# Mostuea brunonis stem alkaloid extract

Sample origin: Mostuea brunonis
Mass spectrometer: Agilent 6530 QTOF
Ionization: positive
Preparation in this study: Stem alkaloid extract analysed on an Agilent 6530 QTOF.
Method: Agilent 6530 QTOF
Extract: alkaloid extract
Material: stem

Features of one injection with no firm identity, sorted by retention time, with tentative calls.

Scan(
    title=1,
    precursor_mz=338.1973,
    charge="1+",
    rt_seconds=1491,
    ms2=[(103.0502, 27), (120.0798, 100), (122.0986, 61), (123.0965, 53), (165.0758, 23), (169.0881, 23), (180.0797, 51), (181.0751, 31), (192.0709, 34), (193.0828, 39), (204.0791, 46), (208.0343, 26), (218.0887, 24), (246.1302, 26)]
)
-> Small ions: 120.0798 C8H10N+, 103.0502 C3H7N2O2+. Possible markers: 120.0798 (phenylalanine immonium). No confident formula. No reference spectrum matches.

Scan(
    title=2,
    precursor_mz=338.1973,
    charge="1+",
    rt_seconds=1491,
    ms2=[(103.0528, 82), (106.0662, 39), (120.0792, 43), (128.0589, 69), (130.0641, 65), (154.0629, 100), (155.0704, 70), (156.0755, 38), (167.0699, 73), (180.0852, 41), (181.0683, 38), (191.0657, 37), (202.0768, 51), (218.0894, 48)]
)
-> Small ions: 167.0699 C9H11O3+, 130.0641 C9H8N+. Possible markers: 130.0641 (indole methylene). No confident formula. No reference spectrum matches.

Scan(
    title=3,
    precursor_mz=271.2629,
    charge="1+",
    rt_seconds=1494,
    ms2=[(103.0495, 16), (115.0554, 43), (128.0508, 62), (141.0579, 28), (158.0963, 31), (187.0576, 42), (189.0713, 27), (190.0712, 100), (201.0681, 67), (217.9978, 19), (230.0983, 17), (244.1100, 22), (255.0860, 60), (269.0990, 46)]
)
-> No confident formula. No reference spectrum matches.

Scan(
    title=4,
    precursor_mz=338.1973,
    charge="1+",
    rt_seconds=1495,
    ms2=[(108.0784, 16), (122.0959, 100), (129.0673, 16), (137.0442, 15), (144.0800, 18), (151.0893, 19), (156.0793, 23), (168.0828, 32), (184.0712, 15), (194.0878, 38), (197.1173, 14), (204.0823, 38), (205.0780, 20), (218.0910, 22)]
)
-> Small ions: 144.0800 C10H10N+, 122.0959 C8H12N+. No confident formula. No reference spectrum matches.

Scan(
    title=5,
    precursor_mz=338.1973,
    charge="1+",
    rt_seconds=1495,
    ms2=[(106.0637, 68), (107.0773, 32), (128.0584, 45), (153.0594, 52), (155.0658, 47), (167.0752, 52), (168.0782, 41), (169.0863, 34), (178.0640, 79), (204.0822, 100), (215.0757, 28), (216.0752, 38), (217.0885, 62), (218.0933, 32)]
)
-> No confident formula. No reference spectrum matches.

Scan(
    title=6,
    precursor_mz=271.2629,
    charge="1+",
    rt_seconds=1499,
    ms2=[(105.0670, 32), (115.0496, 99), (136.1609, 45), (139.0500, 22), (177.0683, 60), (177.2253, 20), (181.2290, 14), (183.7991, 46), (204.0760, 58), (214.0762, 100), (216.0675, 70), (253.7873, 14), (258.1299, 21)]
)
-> No confident formula. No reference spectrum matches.

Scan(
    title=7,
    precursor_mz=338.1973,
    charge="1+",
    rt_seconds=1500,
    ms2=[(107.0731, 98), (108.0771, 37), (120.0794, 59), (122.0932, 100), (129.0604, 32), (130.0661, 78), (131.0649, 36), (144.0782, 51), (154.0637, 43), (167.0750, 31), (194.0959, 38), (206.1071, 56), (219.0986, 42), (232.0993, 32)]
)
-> No confident formula. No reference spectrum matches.

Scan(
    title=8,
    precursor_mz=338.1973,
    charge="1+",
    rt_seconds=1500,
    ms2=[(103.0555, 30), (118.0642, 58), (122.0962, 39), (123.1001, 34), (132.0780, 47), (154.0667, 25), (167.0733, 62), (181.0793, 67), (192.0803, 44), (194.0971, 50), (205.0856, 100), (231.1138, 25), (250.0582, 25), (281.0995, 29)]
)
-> Small ions: 122.0962 C8H12N+, 118.0642 C8H8N+. No confident formula. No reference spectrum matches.

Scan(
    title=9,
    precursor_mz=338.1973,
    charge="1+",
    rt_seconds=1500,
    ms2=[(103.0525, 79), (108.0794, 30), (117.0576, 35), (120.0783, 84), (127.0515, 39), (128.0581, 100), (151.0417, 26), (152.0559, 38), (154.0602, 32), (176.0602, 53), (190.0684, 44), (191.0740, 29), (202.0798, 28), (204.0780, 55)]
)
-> No confident formula. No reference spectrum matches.

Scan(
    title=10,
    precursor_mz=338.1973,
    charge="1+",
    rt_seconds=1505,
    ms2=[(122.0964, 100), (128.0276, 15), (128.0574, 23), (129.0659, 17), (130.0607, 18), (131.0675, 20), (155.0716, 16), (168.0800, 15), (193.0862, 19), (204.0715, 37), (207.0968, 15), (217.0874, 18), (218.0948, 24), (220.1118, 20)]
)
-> Small ions: 129.0659 C5H9N2O2+, 122.0964 C8H12N+. No confident formula. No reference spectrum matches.

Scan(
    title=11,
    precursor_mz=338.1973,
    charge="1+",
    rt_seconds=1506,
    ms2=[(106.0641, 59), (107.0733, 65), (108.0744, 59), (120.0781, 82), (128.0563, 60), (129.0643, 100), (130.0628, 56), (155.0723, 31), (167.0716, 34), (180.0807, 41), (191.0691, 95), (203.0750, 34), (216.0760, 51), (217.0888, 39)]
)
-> No confident formula. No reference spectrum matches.

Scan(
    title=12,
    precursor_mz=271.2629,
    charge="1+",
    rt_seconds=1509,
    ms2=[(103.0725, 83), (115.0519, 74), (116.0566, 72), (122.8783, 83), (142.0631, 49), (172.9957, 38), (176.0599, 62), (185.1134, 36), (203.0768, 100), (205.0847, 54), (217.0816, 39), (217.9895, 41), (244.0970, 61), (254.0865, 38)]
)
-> No confident formula. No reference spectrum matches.

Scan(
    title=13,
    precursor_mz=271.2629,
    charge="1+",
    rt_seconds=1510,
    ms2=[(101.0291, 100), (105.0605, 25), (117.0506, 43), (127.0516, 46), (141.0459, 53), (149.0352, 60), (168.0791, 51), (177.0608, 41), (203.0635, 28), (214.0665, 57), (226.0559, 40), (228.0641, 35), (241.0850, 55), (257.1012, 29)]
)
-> No confident formula. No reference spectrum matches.

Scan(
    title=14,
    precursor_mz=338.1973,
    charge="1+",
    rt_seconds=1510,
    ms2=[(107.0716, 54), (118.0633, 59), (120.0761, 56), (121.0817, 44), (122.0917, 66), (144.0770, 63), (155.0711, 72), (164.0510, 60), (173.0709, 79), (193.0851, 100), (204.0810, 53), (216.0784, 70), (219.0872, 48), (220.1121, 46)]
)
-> No confident formula. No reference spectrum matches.

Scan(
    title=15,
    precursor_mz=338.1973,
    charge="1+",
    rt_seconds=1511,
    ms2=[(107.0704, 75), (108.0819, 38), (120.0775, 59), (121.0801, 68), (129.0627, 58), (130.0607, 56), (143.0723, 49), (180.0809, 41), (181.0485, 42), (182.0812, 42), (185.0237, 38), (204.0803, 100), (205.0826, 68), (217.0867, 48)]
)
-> Small ions: 107.0704 C4H11O3+. No confident formula. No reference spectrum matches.

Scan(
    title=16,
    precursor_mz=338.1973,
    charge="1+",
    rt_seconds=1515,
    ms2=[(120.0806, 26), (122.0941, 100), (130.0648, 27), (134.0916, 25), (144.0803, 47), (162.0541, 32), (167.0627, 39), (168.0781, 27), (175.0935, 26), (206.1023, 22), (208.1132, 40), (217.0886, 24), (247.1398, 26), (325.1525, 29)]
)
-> Small ions: 144.0803 C10H10N+, 130.0648 C9H8N+, 120.0806 C8H10N+. Possible markers: 130.0648 (indole methylene), 120.0806 (phenylalanine immonium). No confident formula. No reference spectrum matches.

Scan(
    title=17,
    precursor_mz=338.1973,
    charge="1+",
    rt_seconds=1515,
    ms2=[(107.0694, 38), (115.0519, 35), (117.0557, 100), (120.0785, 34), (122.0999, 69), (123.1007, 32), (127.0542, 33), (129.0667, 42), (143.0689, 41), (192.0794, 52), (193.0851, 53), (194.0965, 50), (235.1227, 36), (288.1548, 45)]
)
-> Small ions: 127.0542 C10H7+, 107.0694 C4H11O3+. No confident formula. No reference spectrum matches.

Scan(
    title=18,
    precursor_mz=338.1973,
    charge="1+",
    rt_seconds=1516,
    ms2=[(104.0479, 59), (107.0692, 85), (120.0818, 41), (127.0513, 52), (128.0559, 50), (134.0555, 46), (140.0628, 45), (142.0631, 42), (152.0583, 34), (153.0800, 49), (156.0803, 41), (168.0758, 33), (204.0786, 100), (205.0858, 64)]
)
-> No confident formula. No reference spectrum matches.

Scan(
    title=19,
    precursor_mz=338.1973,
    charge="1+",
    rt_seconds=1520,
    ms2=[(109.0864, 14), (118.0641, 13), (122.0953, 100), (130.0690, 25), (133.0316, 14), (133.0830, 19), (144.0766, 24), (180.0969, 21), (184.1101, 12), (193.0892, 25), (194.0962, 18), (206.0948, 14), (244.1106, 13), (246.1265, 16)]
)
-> No confident formula. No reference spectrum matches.

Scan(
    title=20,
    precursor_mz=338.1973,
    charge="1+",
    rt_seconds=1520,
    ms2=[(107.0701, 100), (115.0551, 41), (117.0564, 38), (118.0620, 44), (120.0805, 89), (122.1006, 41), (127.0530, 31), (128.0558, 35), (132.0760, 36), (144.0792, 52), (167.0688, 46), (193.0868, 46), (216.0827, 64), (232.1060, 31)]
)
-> Small ions: 120.0805 C8H10N+, 107.0701 C4H11O3+. Possible markers: 120.0805 (phenylalanine immonium). No confident formula. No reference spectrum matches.

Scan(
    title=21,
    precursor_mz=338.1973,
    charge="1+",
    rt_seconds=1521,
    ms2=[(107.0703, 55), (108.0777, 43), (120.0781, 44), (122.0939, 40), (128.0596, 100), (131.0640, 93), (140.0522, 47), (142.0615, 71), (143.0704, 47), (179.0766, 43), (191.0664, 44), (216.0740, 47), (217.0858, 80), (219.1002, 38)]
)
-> Small ions: 107.0703 C4H11O3+. No confident formula. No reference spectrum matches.

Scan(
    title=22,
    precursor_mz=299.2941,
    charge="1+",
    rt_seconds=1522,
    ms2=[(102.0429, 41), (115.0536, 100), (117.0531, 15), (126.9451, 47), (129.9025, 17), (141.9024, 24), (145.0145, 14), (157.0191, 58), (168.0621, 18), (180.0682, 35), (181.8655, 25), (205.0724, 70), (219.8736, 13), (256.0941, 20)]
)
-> Ion formula probably C19H39O2+. Some main peaks are unassigned, so the spectrum may be mixed.

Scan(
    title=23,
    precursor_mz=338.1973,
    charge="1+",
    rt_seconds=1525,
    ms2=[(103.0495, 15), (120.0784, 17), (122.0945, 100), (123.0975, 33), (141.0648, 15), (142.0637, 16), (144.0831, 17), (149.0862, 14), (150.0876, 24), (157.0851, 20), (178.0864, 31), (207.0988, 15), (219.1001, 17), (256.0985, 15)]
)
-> Small ions: 157.0851 C8H13O3+, 103.0495 C3H7N2O2+. No confident formula. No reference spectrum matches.

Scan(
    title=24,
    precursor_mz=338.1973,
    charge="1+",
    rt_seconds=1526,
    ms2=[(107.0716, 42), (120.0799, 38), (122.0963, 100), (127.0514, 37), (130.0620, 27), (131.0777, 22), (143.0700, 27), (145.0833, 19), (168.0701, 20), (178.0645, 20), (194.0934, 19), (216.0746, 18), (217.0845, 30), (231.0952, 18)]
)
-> Small ions: 143.0700 C7H11O3+, 122.0963 C8H12N+, 120.0799 C8H10N+. Possible markers: 120.0799 (phenylalanine immonium). No confident formula. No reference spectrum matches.

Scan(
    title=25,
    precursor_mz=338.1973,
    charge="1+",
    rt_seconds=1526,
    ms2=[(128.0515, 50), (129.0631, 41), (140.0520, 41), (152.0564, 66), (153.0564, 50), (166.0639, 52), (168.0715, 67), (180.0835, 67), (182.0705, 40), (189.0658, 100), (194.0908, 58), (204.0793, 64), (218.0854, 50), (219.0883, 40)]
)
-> No confident formula. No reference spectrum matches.

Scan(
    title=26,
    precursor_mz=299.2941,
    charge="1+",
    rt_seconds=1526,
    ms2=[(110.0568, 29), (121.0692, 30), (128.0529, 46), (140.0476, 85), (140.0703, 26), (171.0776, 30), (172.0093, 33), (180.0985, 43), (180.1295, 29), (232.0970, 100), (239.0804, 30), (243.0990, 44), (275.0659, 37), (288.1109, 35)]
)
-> No confident formula. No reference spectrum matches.

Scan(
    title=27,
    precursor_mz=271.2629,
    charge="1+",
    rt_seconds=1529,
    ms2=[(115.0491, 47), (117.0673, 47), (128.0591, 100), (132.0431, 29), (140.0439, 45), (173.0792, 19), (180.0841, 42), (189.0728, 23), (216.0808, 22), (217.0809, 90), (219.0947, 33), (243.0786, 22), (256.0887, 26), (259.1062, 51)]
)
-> No confident formula. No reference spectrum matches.

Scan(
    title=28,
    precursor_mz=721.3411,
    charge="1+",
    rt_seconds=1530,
    ms2=[(122.0957, 100, "C8H12N+"), (145.0809, 21), (156.0769, 22, "C6H10N3O2+"), (170.0950, 17, "C12H12N+"), (179.0916, 20), (180.0994, 49), (181.1085, 18, "C8H13N4O+"), (182.1098, 24), (193.1037, 15, "C12H17S+"), (222.1249, 15, "C13H18O3+•"), (223.1303, 28, "C11H17N3O2+•"), (291.1421, 16), (337.1859, 38, "C16H25N4O4+"), (338.1927, 54, "C22H28NS+")]
)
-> Ion formula probably C42H49N4O5S+. Confidence 0.83.

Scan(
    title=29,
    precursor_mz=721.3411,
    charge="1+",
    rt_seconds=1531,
    ms2=[(107.0749, 17), (115.0531, 10, "C9H7+"), (120.0791, 29), (122.0951, 100, "C8H12N+"), (123.0982, 25), (130.0664, 22), (156.0788, 16), (157.0775, 11), (167.0742, 11), (168.0798, 13), (179.0876, 10, "C11H15S+"), (180.0866, 14, "C6H14NO5+"), (194.0932, 26, "C11H14O3+•"), (207.0989, 11, "C10H13N3O2+•")]
)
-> Ion formula probably C42H49N4O5S+. This scan alone may not settle the call. Confidence 0.81.
